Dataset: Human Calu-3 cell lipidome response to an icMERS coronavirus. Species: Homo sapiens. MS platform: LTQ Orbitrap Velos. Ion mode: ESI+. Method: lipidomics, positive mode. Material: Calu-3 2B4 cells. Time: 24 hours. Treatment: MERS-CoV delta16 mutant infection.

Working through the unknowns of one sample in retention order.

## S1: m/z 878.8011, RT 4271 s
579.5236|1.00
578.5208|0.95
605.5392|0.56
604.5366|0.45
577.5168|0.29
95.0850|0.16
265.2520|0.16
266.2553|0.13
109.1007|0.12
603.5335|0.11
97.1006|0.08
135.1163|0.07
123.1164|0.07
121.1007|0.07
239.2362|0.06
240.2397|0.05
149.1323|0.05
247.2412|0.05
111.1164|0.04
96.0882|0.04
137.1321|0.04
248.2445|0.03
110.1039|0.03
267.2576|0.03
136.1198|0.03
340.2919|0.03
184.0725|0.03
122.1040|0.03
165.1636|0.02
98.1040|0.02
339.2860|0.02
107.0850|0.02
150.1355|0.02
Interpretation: Small ions: 135.1163 C10H15+, 123.1164 C9H15+, 121.1007 C9H13+, 109.1007 C8H13+, 97.1006 C7H13+, 95.0850 C7H11+. No confident formula. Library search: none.

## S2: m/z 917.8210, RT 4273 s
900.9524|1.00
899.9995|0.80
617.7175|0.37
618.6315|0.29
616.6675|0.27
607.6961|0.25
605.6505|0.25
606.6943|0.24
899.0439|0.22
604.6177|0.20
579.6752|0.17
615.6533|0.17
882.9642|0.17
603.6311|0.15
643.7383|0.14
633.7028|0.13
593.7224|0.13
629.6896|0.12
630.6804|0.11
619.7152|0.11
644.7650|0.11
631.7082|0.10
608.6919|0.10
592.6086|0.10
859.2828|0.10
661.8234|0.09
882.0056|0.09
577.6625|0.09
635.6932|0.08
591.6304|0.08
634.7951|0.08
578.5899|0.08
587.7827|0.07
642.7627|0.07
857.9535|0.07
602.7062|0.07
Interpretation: Best ion formula, uncertain: C57H109N2O6+. This scan alone may not settle the call.

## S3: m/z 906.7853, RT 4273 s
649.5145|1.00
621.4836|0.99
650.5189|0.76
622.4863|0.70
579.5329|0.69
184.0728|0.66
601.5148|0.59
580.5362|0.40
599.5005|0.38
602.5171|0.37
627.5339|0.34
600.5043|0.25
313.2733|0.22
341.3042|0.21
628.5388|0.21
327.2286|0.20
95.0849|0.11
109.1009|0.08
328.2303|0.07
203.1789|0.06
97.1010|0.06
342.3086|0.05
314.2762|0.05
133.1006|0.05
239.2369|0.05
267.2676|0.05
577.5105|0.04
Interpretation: Small ions: 109.1009 C8H13+, 97.1010 C7H13+, 95.0849 C7H11+. No confident formula. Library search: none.

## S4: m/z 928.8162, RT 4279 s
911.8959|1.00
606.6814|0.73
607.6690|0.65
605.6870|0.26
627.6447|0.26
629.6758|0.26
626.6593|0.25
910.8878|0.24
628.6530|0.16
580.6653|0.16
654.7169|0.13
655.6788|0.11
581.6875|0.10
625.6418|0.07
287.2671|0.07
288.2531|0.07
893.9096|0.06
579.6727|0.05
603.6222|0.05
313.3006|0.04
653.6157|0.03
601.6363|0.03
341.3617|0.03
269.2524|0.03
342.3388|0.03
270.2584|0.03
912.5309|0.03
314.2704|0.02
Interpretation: Composition C59H108NO6+; not identified further. The selected precursor is its M+2 isotope peak.

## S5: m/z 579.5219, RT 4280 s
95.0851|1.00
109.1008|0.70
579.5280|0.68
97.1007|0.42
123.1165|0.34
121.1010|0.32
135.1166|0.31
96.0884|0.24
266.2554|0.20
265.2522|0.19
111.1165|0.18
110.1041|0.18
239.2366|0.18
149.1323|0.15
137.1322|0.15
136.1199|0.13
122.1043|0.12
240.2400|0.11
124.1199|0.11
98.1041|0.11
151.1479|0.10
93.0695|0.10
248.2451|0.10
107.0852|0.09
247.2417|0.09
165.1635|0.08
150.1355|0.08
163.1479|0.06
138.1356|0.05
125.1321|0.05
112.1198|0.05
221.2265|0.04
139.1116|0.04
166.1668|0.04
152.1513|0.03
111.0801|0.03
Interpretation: Small ions: 165.1635 C12H21+, 163.1479 C12H19+, 151.1479 C11H19+, 149.1323 C11H17+, 137.1322 C10H17+, 135.1166 C10H15+, 125.1321 C9H17+, 123.1165 C9H15+, 121.1010 C9H13+, 111.1165 C8H15+, 109.1008 C8H13+, 107.0852 C8H11+, 97.1007 C7H13+, 95.0851 C7H11+, 93.0695 C7H9+. Formula candidates: C39H67N2O+ 0.11. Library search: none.

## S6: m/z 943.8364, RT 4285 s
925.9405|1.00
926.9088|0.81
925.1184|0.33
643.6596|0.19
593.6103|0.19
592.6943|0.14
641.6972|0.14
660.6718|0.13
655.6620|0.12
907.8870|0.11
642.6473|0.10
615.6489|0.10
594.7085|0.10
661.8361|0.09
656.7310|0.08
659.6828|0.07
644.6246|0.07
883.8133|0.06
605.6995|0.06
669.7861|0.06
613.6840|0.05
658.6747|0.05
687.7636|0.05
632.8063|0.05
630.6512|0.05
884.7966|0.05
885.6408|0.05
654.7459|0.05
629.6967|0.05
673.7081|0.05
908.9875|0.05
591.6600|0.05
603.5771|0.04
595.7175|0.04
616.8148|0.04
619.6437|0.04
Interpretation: Best ion formula, uncertain: C59H111N2O6+. This ion alone may not settle the call.

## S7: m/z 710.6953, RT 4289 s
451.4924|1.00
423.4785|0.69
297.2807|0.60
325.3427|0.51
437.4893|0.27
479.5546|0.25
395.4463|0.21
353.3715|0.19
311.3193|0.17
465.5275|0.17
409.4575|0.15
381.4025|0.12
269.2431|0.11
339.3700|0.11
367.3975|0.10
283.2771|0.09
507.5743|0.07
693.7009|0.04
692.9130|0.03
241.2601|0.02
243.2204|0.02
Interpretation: Best ion formula, uncertain: C45H92NO4+. This scan alone may not settle the call.

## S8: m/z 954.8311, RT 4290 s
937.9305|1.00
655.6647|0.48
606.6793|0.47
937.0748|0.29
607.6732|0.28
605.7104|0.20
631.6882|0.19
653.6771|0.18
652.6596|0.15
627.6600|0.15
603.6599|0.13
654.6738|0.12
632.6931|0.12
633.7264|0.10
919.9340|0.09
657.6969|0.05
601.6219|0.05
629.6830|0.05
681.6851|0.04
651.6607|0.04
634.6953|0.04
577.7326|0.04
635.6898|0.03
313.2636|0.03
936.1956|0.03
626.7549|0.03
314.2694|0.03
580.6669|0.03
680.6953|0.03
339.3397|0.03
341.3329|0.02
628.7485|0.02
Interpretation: Composition C61H110NO6+; not identified further. The selected precursor is its M+2 isotope peak.

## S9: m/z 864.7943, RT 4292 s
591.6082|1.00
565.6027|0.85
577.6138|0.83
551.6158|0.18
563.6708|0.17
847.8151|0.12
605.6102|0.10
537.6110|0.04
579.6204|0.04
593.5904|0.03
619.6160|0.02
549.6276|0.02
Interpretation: Composition C54H106NO6+; not identified further. Likely class: Glycerolipids. This scan alone may not settle the call. Confidence 0.98.
Assigned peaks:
591.6082 C40H79O2+

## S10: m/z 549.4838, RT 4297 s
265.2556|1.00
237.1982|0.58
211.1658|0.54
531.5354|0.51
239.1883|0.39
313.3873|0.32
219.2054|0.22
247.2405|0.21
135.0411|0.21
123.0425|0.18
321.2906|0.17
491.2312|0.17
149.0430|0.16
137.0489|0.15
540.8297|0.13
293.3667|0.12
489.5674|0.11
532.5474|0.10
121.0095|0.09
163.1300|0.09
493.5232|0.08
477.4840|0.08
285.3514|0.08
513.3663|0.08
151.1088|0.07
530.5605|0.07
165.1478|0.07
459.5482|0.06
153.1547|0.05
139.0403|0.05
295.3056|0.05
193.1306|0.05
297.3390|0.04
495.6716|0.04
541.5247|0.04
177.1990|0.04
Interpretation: Composition C35H65O4+; not identified further. This scan alone may not settle the call.

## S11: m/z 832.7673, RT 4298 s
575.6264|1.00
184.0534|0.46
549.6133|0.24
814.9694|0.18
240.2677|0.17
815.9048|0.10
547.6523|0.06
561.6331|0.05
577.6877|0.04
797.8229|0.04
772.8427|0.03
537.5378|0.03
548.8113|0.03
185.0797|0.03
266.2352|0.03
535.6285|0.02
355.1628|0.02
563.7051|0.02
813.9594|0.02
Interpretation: Best ion formula, uncertain: C53H102NO5+. This scan alone may not settle the call.

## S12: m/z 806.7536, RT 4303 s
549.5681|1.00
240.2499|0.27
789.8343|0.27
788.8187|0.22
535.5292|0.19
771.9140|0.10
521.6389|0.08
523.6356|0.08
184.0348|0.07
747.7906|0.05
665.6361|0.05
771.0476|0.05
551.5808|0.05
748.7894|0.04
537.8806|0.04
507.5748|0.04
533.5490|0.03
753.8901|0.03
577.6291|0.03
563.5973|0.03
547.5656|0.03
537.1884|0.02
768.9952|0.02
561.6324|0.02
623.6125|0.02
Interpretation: Best ion formula, uncertain: C51H100NO5+.

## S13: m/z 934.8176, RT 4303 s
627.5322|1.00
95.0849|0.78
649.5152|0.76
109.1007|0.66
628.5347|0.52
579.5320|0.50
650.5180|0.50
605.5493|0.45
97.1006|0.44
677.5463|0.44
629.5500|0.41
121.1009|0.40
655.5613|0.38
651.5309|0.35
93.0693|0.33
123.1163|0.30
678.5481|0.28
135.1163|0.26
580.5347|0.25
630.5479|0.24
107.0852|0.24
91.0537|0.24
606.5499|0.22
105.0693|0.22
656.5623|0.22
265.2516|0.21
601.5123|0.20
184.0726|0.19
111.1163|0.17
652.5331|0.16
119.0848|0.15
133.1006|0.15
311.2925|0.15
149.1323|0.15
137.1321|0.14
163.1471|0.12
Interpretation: Small ions: 163.1471 C12H19+, 149.1323 C11H17+, 137.1321 C10H17+, 135.1163 C10H15+, 133.1006 C10H13+, 123.1163 C9H15+, 121.1009 C9H13+, 119.0848 C9H11+, 111.1163 C8H15+, 109.1007 C8H13+, 107.0852 C8H11+, 105.0693 C8H9+, 97.1006 C7H13+, 95.0849 C7H11+, 93.0693 C7H9+, 91.0537 C7H7+. No confident formula. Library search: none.

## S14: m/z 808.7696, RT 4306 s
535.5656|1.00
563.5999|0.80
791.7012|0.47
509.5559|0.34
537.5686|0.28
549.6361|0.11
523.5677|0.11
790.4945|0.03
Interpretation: Best ion formula, uncertain: C51H102NO5+. This scan alone may not settle the call. Confidence 0.72.

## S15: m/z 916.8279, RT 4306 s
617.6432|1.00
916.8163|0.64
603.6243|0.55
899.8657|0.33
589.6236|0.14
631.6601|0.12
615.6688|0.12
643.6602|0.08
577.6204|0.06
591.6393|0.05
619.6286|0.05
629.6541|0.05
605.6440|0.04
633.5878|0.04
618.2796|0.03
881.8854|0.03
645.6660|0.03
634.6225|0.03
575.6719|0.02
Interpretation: Best ion formula, uncertain: C58H110NO6+. This scan alone may not settle the call.

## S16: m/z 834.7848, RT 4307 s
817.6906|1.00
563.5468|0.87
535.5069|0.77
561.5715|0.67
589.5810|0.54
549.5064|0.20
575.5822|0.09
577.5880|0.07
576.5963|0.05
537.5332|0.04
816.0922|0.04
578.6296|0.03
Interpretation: Best ion formula, uncertain: C53H104NO5+.
